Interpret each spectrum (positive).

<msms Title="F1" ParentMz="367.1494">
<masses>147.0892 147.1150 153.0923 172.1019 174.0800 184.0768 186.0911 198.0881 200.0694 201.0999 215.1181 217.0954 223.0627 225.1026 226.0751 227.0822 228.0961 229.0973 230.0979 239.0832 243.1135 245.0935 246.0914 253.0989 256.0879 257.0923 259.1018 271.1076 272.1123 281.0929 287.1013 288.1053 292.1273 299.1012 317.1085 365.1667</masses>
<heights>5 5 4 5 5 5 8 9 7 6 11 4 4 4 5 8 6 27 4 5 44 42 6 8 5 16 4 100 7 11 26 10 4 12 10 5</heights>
<ion>"" "" "" "" "" "" "C12H12NO+ (C5H11NO6 lost)" "" "" "" "C13H15N2O+ (C4H8O6 lost)" "" "" "" "" "" "" "C13H13N2O2+ (C4H10O5 lost)" "" "" "C14H15N2O2+ (C3H8O5 lost)" "" "" "" "" "C14H13N2O3+ (C3H10O4 lost)" "" "C15H15N2O3+ (C2H8O4 lost)" "" "C16H13N2O3+ (CH10O4 lost)" "C15H15N2O4+ (C2H8O3 lost)" "" "" "C16H15N2O4+ (CH8O3 lost)" "" ""</ion>
</msms>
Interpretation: Ion C17H23N2O7+, likely [M+H]+ of C17H22N2O7; structure open. tR 145 s.

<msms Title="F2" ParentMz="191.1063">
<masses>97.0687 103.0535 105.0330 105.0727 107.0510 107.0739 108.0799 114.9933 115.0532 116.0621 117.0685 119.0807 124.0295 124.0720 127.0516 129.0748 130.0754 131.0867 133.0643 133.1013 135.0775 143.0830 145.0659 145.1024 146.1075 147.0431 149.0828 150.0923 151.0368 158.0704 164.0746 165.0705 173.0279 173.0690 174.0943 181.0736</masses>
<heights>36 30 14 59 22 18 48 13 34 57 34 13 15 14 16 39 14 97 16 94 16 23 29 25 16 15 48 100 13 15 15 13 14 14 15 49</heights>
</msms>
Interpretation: Ion formula C12H15O2+; adduct and structure open. Much of the strong signal is not assigned to this ion. tR 155 s.

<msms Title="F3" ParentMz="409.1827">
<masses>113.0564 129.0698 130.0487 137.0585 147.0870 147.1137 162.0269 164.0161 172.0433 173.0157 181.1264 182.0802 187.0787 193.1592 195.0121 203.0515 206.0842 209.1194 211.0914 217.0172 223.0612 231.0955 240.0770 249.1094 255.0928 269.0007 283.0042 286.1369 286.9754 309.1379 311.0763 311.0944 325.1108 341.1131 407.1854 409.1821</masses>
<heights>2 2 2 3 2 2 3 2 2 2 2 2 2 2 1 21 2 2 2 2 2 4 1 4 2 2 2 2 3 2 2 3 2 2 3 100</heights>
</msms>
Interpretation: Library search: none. No confident formula. Low-mass fragments fit 129.0698 C10H9+. tR 147 s.

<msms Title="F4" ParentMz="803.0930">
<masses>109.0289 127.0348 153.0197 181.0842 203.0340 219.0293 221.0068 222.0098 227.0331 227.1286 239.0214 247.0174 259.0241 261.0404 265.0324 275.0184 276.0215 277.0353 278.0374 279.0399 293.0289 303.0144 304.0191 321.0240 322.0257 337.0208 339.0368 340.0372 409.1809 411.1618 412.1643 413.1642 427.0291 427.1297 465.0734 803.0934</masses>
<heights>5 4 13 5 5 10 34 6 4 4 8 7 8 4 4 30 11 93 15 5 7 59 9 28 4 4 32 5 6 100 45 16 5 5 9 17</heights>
<ion>"C6H5O2+" "" "" "" "C11H7O4+" "C11H7O5+" "" "" "C13H7O4+" "" "" "" "C13H7O6+" "" "" "C13H7O7+" "" "C13H9O7+" "" "" "C13H9O8+" "" "" "C14H9O9+" "" "" "" "" "" "" "" "" "C20H11O11+" "" "" "precursor"</ion>
</msms>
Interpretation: Ion formula C34H27O23+; adduct and structure open. tR 155 s.
Chance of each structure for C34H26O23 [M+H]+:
- Punigluconin, O=C(OC(C(=O)O)C(OC(=O)c1cc(O)c(O)c(O)c1)C1OC(=O)c2cc(O)c(O)c(O)c2-c2c(cc(O)c(O)c2O)C(=O)OCC1O)c1cc(O)c(O)c(O)c1: 0.10
- none of these: 0.90

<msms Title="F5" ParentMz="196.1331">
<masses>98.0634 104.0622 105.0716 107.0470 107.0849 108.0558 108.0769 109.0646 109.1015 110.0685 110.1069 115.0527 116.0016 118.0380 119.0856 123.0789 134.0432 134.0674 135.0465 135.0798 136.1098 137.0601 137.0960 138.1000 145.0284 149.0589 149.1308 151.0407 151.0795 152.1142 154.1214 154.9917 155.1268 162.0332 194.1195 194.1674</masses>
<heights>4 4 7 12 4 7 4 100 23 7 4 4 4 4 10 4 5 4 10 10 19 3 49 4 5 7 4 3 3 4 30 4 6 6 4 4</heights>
<ion>"" "" "" "" "C8H11+ (C3H7NO2 lost)" "" "" "C7H9O+ (C4H9NO lost)" "C8H13+ (C3H5NO2 lost)" "" "" "" "" "" "C9H11+ (C2H7NO2 lost)" "" "" "" "" "C9H11O+ (C2H7NO lost)" "" "" "C9H13O+ (C2H5NO lost)" "" "" "" "" "" "" "" "" "" "" "" "" ""</ion>
</msms>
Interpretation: Best ion formula, uncertain: C11H18NO2+. This spectrum alone may not be enough to confirm it. tR 180 s.

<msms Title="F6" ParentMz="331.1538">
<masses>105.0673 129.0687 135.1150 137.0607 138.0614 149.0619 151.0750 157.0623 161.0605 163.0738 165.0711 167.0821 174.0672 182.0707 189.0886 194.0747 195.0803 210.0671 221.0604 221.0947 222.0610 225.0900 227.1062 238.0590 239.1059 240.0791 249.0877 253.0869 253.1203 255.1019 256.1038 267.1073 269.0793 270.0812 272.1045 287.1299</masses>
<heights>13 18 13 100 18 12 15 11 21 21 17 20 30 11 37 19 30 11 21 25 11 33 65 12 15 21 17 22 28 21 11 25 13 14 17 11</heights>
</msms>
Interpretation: Ion C19H23O5+, likely [M+H]+ of C19H22O5; structure open. tR 179 s.

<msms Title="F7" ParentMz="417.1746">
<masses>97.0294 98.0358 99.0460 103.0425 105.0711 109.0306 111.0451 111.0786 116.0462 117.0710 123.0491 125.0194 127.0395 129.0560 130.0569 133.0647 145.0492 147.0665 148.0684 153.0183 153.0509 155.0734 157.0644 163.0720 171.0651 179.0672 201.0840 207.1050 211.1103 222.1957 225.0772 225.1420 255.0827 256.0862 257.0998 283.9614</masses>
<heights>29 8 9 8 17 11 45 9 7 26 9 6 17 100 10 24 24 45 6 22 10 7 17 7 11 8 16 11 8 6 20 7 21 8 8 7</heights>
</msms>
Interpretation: Best ion formula, uncertain: C19H29O10+. This spectrum alone may not be enough to confirm it. tR 161 s.

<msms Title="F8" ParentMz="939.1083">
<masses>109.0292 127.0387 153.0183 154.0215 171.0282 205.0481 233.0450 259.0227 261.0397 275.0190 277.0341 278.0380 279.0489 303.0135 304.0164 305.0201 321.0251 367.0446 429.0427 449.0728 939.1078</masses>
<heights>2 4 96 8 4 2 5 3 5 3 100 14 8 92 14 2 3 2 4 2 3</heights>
<ion>"" "" "C7H5O4+" "" "" "" "C12H9O5+" "" "C13H9O6+" "" "C13H9O7+" "" "C13H11O7+" "" "" "" "" "" "" "" "precursor"</ion>
</msms>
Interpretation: Ion C41H31O26+, likely [M+H]+ of C41H30O26; structure open. tR 175 s.
Chance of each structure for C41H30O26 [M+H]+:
- Tellimagrandin II, O=C(OC1OC2COC(=O)c3cc(O)c(O)c(O)c3-c3c(cc(O)c(O)c3O)C(=O)OC2C(OC(=O)c2cc(O)c(O)c(O)c2)C1OC(=O)c1cc(O)c(O)c(O)c1)c1cc(O)c(O)c(O)c1: 0.24
- O=C(OCC1OC(OC(=O)c2cc(O)c(O)c(O)c2)C2OC(=O)c3cc(O)c(O)c(O)c3-c3c(cc(O)c(O)c3O)C(=O)OC2C1OC(=O)c1cc(O)c(O)c(O)c1)c1cc(O)c(O)c(O)c1: 0.03
- none of these: 0.73

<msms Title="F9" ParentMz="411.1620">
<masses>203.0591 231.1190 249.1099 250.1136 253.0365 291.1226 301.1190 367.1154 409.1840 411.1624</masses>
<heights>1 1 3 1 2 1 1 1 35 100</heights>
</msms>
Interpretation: Ion C18H28NaO9+, likely [M+Na]+ of C18H28O9; structure open. tR 152 s.

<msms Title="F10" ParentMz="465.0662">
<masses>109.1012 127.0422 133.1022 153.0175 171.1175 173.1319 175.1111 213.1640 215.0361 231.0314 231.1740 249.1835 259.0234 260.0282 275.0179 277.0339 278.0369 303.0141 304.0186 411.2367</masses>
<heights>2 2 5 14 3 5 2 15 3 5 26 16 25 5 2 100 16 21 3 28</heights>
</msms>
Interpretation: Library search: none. No confident formula. Losses from the precursor: C6H10O5 to 303.0141. Low-mass fragments fit 173.1319 C13H17+. tR 157 s.

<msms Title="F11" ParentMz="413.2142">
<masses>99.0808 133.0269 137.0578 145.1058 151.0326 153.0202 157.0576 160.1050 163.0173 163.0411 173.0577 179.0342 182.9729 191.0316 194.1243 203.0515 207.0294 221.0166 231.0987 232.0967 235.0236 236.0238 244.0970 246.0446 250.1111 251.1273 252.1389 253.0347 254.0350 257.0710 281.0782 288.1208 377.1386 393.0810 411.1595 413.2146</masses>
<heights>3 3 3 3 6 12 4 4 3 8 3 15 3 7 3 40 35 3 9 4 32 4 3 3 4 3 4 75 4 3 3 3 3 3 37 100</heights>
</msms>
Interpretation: Best ion formula, uncertain: C19H34NaO8+. tR 143 s.

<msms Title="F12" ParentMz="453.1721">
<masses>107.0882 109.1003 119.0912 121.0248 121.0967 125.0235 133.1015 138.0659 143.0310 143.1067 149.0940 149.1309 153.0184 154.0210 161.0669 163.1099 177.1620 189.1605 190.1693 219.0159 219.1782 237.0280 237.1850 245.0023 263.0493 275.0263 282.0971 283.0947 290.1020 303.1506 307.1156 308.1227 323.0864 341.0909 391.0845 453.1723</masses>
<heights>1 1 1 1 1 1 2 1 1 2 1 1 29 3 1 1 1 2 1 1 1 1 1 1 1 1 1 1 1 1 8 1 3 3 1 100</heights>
<ion>"" "C8H13+" "" "" "" "" "C10H13+" "" "C4H8NaO4+" "C8H15O2+" "" "" "C7H5O4+" "" "" "" "" "" "" "" "" "" "" "" "" "" "" "" "" "" "C14H20NaO6+ (C6H10O4 lost)" "" "" "" "" "precursor"</ion>
</msms>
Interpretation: Best ion formula, uncertain: C20H30NaO10+. tR 177 s.

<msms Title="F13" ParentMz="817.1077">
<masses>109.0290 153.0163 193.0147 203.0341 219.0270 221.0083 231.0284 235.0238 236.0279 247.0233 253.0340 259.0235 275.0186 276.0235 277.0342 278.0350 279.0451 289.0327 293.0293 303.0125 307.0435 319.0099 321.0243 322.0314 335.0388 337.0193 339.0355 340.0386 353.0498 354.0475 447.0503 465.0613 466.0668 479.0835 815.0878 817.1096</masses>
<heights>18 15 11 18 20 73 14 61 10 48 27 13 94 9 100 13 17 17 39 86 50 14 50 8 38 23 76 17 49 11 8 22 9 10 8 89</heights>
<ion>"C6H5O2+" "" "" "C11H7O4+" "" "" "C12H7O5+" "C11H7O6+" "" "C12H7O6+" "C11H9O7+" "C13H7O6+" "C13H7O7+" "" "C13H9O7+" "" "" "C14H9O7+" "C13H9O8+" "" "C14H11O8+" "" "C14H9O9+" "" "C15H11O9+" "C14H9O10+" "C14H11O10+" "" "C15H13O10+" "" "" "" "" "C21H19O13+" "" "precursor"</ion>
</msms>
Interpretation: Ion C35H29O23+, likely [M+H]+ of C35H28O23; structure open. Class: Tannins. tR 180 s.

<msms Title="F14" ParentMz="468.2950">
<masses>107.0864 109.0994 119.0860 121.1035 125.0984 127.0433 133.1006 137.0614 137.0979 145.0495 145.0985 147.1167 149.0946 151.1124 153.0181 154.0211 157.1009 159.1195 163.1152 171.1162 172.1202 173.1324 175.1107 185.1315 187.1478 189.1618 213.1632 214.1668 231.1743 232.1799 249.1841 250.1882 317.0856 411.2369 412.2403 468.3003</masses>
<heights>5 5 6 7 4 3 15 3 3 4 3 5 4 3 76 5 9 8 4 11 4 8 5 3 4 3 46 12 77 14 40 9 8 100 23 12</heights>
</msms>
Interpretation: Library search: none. No confident formula. Low-mass fragments fit 173.1324 C13H17+, 171.1162 C13H15+, 157.1009 C12H13+, 133.1006 C10H13+, 119.0860 C9H11+. tR 158 s.

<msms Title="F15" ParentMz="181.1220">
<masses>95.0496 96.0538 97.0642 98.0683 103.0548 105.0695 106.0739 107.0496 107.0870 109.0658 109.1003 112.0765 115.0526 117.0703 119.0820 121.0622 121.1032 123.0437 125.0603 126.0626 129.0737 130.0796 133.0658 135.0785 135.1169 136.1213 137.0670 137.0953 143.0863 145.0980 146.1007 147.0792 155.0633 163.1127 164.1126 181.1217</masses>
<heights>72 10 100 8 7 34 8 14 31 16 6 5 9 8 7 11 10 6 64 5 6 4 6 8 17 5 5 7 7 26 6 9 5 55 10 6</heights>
<ion>"C6H7O+ (C5H10O lost)" "" "C6H9O+ (C5H8O lost)" "" "C8H7+ (C3H10O2 lost)" "C8H9+ (C3H8O2 lost)" "" "C7H7O+ (C4H10O lost)" "" "" "C8H13+ (C3H4O2 lost)" "" "" "C9H9+ (C2H8O2 lost)" "" "" "" "C7H7O2+ (C4H10 lost)" "C7H9O2+ (C4H8 lost)" "" "" "" "" "" "C10H15+ (CH2O2 lost)" "" "" "C9H13O+ (C2H4O lost)" "" "" "" "" "" "" "" "precursor"</ion>
</msms>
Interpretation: Ion C11H17O2+, likely [M+H]+ of C11H16O2; structure open. tR 170 s.

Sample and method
Organism: Acer (maple)
MS platform: maXis
Sample: extract: dichloromethane-methanol (2:1); material: maple leaves; method: C18 reversed phase LC, maXis Q-TOF, ESI positive
Study: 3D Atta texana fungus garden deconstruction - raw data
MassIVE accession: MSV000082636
